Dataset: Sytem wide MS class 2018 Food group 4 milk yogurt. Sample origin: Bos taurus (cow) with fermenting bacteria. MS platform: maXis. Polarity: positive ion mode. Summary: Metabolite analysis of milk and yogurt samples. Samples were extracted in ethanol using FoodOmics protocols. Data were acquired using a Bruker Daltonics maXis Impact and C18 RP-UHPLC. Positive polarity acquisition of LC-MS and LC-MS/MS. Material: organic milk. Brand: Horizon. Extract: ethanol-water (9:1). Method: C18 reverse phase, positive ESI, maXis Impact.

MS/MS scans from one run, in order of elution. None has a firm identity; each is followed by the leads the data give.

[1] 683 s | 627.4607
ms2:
  325.2349: 5
  327.2562: 14
  349.2367: 6  # C21H33O4+
  433.3331: 5
  455.3058: 5
  490.3988: 4
  511.3657: 5
  517.4269: 4
  561.4504: 40
  562.4533: 7
  563.4214: 4
  624.0220: 4
  627.4594: 100  # C37H64NaO6+ precursor
ID: C37H64NaO6+; most likely C37H64O6 as [M+Na]+. No structure assigned. Class: Glycerolipids. A better scan would help confirm this. Confidence 0.89.

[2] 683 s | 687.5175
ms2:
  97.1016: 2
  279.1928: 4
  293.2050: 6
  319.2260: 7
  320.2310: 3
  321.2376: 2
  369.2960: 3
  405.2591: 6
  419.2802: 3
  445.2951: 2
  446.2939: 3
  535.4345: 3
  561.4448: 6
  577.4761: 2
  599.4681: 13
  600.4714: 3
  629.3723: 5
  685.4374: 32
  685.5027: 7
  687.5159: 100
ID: Ion formula probably C40H72NaO7+. A better scan would help confirm this.

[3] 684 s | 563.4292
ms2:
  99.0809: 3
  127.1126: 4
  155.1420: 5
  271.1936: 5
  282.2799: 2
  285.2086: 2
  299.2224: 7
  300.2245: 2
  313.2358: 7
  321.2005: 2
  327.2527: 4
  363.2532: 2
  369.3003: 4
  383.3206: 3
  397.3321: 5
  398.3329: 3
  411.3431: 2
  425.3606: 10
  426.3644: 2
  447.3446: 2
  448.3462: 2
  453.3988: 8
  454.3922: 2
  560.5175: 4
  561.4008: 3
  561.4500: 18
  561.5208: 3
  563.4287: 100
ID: The ion is C32H60NaO6+. A better scan would help confirm this.

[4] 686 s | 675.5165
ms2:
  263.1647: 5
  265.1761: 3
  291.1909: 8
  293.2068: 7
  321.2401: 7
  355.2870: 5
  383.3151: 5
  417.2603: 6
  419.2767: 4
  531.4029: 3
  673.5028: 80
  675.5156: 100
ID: Ion formula probably C39H72NaO7+. A better scan would help confirm this.

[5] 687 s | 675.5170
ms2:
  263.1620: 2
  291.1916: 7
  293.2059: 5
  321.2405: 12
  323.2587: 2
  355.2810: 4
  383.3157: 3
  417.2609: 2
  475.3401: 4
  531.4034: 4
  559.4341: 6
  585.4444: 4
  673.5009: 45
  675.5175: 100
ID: Ion formula probably C39H72NaO7+. A better scan would help confirm this.

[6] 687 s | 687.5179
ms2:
  279.1910: 2  # C15H28NaO3+
  293.2087: 2  # C16H30NaO3+
  319.2249: 12
  320.2273: 2
  321.2470: 3
  369.2973: 3
  407.2769: 2
  445.2899: 4  # C25H42NaO5+
  517.4243: 2  # C33H57O4+ loss of C7H15NaO3
  563.4265: 2
  564.4354: 2
  577.4830: 2  # C36H65O5+ loss of C4H7NaO2
  599.4654: 11
  600.4723: 3
  601.4670: 3
  601.4999: 2  # C35H69O7+ loss of C5H3Na
  621.4709: 14
  622.4741: 2
  627.4539: 5
  685.4365: 12
  687.5165: 100  # C40H72NaO7+ precursor
ID: Ion formula probably C40H72NaO7+.

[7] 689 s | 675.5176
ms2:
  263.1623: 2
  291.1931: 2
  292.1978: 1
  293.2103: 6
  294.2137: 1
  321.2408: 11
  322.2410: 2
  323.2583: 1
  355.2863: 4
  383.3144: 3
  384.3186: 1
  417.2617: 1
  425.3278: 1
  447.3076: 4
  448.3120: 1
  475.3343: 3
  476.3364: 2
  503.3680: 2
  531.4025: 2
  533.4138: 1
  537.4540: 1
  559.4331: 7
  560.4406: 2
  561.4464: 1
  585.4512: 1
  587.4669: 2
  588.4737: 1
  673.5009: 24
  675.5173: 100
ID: Ion formula probably C39H72NaO7+. A better scan would help confirm this.

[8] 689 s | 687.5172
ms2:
  137.1323: 2  # C10H17+
  279.1857: 2
  309.1991: 3
  319.2250: 11
  321.2418: 4  # C20H33O3+
  335.2556: 2
  369.3008: 2  # C22H41O4+
  445.2953: 5
  563.4283: 2
  599.4646: 5
  685.4319: 6
  685.5048: 2
  687.5155: 100  # C40H72NaO7+ precursor
ID: Ion formula probably C40H72NaO7+.

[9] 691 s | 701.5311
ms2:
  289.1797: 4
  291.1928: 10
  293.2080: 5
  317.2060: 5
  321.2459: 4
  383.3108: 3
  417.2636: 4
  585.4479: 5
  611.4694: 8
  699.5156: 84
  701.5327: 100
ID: Ion formula probably C41H74NaO7+. A better scan would help confirm this.

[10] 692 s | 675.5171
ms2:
  109.1017: 1  # C8H13+
  211.2055: 1  # C14H27O+
  263.1597: 1
  265.1761: 1  # C14H26NaO3+
  293.2081: 7  # C16H30NaO3+
  294.2124: 1
  321.2401: 14
  322.2450: 3
  323.2553: 2  # C18H36NaO3+
  355.2852: 5  # C21H39O4+
  356.2883: 1
  361.2706: 1  # C21H38NaO3+
  377.2650: 1  # C21H38NaO4+
  383.3152: 2  # C23H43O4+
  397.2964: 1
  405.2982: 1
  419.2794: 2
  425.3275: 1
  447.3069: 8  # C25H44NaO5+
  448.3111: 2
  449.3210: 2  # C25H46NaO5+
  475.3383: 1  # C27H48NaO5+
  559.4327: 3  # C33H60NaO5+ loss of C6H12O2
  560.4366: 1
  561.4544: 1
  565.4846: 2
  566.4833: 1
  587.4639: 8
  588.4703: 4
  589.4794: 2
  673.5009: 5
  675.5173: 100  # C39H72NaO7+ precursor
ID: Ion formula probably C39H72NaO7+.

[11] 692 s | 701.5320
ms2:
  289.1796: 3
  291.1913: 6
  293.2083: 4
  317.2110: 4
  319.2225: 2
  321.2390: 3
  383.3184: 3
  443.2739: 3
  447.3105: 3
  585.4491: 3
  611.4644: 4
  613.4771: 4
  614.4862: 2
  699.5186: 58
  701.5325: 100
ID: Ion formula probably C41H74NaO7+. A better scan would help confirm this.

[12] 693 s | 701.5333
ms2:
  121.1014: 1  # C9H13+
  289.1760: 2  # C16H26NaO3+
  291.1949: 2  # C18H27O3+
  293.2083: 9  # C16H30NaO3+
  294.2111: 1
  317.2057: 2
  319.2252: 4
  321.2394: 5  # C18H34NaO3+
  322.2457: 1
  381.2996: 1  # C23H41O4+
  383.3148: 1  # C23H43O4+
  409.3305: 3  # C25H45O4+
  411.3502: 1
  415.2448: 1  # C23H36NaO5+
  417.2571: 1
  419.2791: 4  # C25H39O5+
  420.2779: 2
  425.3243: 1
  431.3105: 1  # C25H44NaO4+
  443.2798: 1
  447.3093: 4
  473.3222: 1  # C27H46NaO5+
  501.3522: 1  # C29H50NaO5+
  585.4470: 1  # C35H62NaO5+ loss of C6H12O2
  586.4523: 1
  611.4659: 1
  613.4825: 6  # C39H65O5+ loss of C2H9NaO2
  614.4808: 2
  699.5187: 21
  701.5329: 100  # C41H74NaO7+ precursor
ID: Ion formula probably C41H74NaO7+. A better scan would help confirm this. Confidence 0.80.

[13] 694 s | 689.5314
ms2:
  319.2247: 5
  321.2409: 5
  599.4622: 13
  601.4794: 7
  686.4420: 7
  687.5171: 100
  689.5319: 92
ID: Formula candidates: C37H73N2O9+ (score 0.22, explains 79%).

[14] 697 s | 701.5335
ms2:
  265.2504: 1  # C16H34NaO+
  271.2243: 1
  293.2085: 14  # C16H30NaO3+
  294.2114: 3
  295.2221: 1  # C16H32NaO3+
  317.2078: 1  # C18H30NaO3+
  319.2238: 3  # C18H32NaO3+
  321.2395: 2  # C18H34NaO3+
  383.3164: 1  # C23H43O4+
  397.2932: 1
  409.3325: 4
  410.3336: 1
  419.2771: 8
  420.2796: 2
  421.2934: 1
  431.3119: 1  # C25H44NaO4+
  473.3230: 1  # C27H46NaO5+
  585.4514: 1
  586.4529: 1
  591.4991: 1  # C37H67O5+ loss of C4H7NaO2
  592.5018: 1
  613.4804: 7
  614.4828: 3
  615.4918: 1  # C37H68NaO5+ loss of C4H6O2
  699.5202: 4
  701.5331: 100  # C41H74NaO7+ precursor
ID: Ion formula probably C41H74NaO7+.

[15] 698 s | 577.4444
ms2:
  85.1016: 1  # C6H13+
  99.0811: 2  # C6H11O+
  109.1020: 1
  127.1113: 4  # C8H15O+
  128.1149: 1
  137.1310: 1
  155.1430: 4  # C10H19O+
  156.1458: 1
  183.1746: 2  # C12H23O+
  211.2047: 1  # C14H27O+
  299.2239: 4
  321.2015: 2  # C17H30NaO4+
  322.2100: 1
  327.2515: 9  # C19H35O4+
  328.2578: 2
  349.2344: 6  # C19H34NaO4+
  350.2350: 1
  355.2520: 1
  355.2847: 6  # C21H39O4+
  356.2856: 1
  377.2666: 3  # C21H38NaO4+
  378.2684: 1
  383.3174: 10
  384.3163: 2
  405.2950: 4  # C23H42NaO4+ loss of C10H20O2
  406.2981: 1
  411.3475: 10  # C25H47O4+ loss of C8H15NaO2
  412.3527: 3
  433.3296: 4  # C25H46NaO4+ loss of C8H16O2
  434.3372: 1
  439.3773: 8  # C27H51O4+ loss of C6H11NaO2
  440.3831: 3
  461.3593: 3  # C27H50NaO4+ loss of C6H12O2
  462.3594: 1
  575.4156: 1
  577.4441: 100  # C33H62NaO6+ precursor
ID: Ion formula probably C33H62NaO6+.
